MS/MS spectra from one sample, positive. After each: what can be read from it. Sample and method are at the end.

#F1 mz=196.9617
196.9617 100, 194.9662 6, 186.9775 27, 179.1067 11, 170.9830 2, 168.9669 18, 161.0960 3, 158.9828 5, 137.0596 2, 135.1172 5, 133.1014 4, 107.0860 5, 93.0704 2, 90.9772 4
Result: Neutral losses: CO to 168.9669. Retention time: 0.8 min.

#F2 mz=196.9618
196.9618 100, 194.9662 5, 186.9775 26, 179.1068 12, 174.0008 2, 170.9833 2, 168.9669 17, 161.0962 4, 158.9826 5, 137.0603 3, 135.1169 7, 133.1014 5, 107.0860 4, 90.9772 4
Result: Neutral losses: CO to 168.9669. Retention time: 0.9 min.

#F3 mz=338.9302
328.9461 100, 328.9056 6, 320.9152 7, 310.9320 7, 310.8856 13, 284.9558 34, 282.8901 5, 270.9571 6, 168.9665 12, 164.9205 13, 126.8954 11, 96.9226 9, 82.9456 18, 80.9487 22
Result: Likely inorganic or metal-containing ion. Estimated probability 0.65. Retention time: 0.6 min.

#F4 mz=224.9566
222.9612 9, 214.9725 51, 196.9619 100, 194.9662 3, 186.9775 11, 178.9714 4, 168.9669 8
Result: Likely inorganic or metal-containing ion. Estimated probability 0.80. Retention time: 0.8 min.

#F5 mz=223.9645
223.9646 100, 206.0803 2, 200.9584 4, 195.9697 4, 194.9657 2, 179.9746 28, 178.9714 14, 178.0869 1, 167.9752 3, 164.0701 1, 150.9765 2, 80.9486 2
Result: Likely inorganic or metal-containing ion. Estimated probability 0.80. Retention time: 0.6 min.

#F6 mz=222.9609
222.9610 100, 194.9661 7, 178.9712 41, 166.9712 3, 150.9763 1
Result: Likely inorganic or metal-containing ion. Estimated probability 0.80. Retention time: 0.8 min.

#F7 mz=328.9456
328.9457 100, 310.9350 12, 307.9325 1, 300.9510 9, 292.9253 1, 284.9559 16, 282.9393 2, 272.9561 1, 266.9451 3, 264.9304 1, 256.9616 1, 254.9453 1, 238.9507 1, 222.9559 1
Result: Likely inorganic or metal-containing ion. Estimated probability 0.80. Retention time: 0.8 min.

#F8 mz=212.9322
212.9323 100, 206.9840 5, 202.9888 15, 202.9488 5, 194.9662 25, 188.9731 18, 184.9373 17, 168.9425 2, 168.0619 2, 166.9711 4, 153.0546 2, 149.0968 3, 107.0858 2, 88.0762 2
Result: Likely inorganic or metal-containing ion. Estimated probability 0.80. Retention time: 0.8 min.

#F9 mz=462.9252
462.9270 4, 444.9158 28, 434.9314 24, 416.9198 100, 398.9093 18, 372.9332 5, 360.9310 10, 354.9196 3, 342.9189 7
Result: Likely inorganic or metal-containing ion. Estimated probability 0.80. Retention time: 0.8 min.

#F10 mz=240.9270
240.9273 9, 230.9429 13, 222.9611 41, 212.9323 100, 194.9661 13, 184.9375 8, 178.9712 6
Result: Likely inorganic or metal-containing ion. Estimated probability 0.80. Retention time: 0.9 min.

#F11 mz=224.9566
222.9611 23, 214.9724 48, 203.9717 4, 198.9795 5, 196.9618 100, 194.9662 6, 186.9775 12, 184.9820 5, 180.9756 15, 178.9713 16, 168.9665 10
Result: Likely inorganic or metal-containing ion. Estimated probability 0.80. Retention time: 0.5 min.

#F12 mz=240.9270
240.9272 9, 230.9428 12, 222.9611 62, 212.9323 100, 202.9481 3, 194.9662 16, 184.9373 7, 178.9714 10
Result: Likely inorganic or metal-containing ion. Estimated probability 0.80. Retention time: 0.8 min.

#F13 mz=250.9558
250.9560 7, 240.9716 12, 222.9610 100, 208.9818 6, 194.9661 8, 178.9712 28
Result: Likely inorganic or metal-containing ion. Estimated probability 0.80. Retention time: 0.8 min.

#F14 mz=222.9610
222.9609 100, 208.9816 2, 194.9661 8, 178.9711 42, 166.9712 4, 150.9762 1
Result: Likely inorganic or metal-containing ion. Estimated probability 0.80. Retention time: 0.7 min.

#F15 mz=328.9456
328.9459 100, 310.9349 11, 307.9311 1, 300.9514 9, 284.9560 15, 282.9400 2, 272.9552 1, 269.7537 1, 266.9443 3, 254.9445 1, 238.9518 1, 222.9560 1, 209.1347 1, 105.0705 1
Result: Likely inorganic or metal-containing ion. Estimated probability 0.80. Retention time: 0.9 min.

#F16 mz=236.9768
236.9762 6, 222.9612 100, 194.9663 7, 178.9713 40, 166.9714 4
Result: Likely inorganic or metal-containing ion. Estimated probability 0.80. Retention time: 0.7 min.

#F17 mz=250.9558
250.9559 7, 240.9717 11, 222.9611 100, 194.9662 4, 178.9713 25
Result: Likely inorganic or metal-containing ion. Estimated probability 0.80. Retention time: 0.8 min.

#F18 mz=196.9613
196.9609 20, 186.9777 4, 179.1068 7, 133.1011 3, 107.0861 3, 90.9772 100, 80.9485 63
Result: Likely inorganic or metal-containing ion. This scan alone may not settle the call. Estimated probability 0.78. Retention time: 0.6 min.

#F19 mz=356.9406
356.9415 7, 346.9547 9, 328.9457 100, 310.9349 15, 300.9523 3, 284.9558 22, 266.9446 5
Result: Likely inorganic or metal-containing ion. Estimated probability 0.80. Retention time: 0.8 min.

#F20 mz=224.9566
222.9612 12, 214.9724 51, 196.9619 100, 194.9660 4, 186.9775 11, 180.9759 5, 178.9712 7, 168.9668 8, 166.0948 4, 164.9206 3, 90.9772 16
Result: Likely inorganic or metal-containing ion. Estimated probability 0.80. Retention time: 0.6 min.

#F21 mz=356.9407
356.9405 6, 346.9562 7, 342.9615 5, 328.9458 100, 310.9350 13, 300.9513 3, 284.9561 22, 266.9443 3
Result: Likely inorganic or metal-containing ion. Estimated probability 0.80. Retention time: 0.7 min.

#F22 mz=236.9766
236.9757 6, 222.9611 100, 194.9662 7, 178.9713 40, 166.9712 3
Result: Likely inorganic or metal-containing ion. Estimated probability 0.80. Retention time: 0.8 min.

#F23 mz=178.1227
178.1228 100 (C11H16NO+ (precursor)), 160.0083 2, 150.0144 5, 132.0039 3, 127.0071 3, 125.0028 4, 122.0192 3, 119.0495 46 (C8H7O+ loss of C3H9N), 108.9966 2, 106.9924 3, 99.0037 1, 97.0080 3, 91.0548 17 (C7H7+ loss of C4H9NO)
Result: Ion formula C11H16NO+; adduct and structure open. This scan alone may not settle the call. Estimated probability 0.98. Retention time: 0.9 min.
Ranked candidates for C11H16NO [M]+: [(E)-2-(4-hydroxyphenyl)ethenyl]-trimethylazanium, C[N+](C)(C)C=Cc1ccc(O)cc1 (11%); trimethyl(phenacyl)azanium, C[N+](C)(C)CC(=O)c1ccccc1 (9%); trimethyl-(4-methylbenzoyl)azanium, Cc1ccc(C(=O)[N+](C)(C)C)cc1 (5%); (2-formylphenyl)methyl-trimethylazanium, C[N+](C)(C)Cc1ccccc1C=O (5%); other (70%)

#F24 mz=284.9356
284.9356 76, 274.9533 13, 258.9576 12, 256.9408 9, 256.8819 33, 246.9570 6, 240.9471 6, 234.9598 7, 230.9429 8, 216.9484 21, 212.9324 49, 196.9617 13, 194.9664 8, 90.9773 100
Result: Likely inorganic or metal-containing ion. Estimated probability 0.65. Retention time: 0.7 min.

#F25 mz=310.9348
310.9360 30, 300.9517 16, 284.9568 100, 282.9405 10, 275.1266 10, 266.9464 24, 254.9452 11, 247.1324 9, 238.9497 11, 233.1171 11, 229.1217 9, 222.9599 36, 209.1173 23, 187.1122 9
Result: Neutral losses: CO2 to 266.9464. Retention time: 0.8 min.

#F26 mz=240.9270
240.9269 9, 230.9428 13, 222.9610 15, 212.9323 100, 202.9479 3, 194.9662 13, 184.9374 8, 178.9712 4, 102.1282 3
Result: Likely inorganic or metal-containing ion. Estimated probability 0.80. Retention time: 0.6 min.

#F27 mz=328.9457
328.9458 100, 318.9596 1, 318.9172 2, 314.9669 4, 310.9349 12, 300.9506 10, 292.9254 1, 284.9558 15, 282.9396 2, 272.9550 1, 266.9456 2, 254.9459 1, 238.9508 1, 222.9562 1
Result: Likely inorganic or metal-containing ion. Estimated probability 0.80. Retention time: 0.7 min.

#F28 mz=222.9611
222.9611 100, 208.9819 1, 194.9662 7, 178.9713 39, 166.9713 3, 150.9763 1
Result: Likely inorganic or metal-containing ion. Estimated probability 0.80. Retention time: 0.6 min.

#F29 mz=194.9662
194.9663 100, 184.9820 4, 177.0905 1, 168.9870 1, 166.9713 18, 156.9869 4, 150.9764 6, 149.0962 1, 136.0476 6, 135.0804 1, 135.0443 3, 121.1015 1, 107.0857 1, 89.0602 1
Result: Neutral losses: CO to 166.9713, CO2 to 150.9764. Retention time: 0.9 min.

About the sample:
MS platform: Q Exactive
Study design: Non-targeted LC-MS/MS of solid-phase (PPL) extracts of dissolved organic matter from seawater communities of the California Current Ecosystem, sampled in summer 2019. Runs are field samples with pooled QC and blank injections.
Run type: blank
Title: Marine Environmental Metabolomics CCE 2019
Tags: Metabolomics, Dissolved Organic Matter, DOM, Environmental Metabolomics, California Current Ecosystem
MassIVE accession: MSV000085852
